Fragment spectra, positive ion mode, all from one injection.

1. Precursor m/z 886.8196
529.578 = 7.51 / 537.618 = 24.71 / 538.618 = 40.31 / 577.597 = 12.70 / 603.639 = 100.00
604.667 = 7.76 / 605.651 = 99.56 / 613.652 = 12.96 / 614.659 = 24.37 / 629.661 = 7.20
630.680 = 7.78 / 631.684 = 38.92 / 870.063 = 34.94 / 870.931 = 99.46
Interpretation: Tentative composition C57H108NO5+. A better scan would help confirm this. Eluted at 72.0 min.

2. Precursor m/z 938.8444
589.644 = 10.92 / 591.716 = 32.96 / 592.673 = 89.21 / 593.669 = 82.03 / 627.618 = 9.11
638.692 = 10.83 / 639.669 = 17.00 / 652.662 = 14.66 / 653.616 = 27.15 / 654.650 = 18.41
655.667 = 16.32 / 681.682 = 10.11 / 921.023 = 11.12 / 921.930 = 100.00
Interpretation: Tentative composition C61H110NO5+. What was isolated is the M+2 isotope of that ion. Eluted at 72.1 min.

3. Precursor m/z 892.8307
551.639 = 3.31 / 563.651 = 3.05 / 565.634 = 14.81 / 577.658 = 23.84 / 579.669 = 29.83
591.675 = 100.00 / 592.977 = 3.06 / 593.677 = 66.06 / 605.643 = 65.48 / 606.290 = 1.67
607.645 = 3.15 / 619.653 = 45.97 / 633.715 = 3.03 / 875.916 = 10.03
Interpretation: Tentative composition C56H110NO6+. A better scan would help confirm this. Eluted at 72.1 min.

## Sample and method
Source: Homo sapiens
Mass spectrometer: LTQ Orbitrap Velos
Time: 3 hours
Material: Calu-3 2B4 cells
Method: lipidomics, positive mode
Treatment: MERS-CoV delta35 mutant infection
Dataset: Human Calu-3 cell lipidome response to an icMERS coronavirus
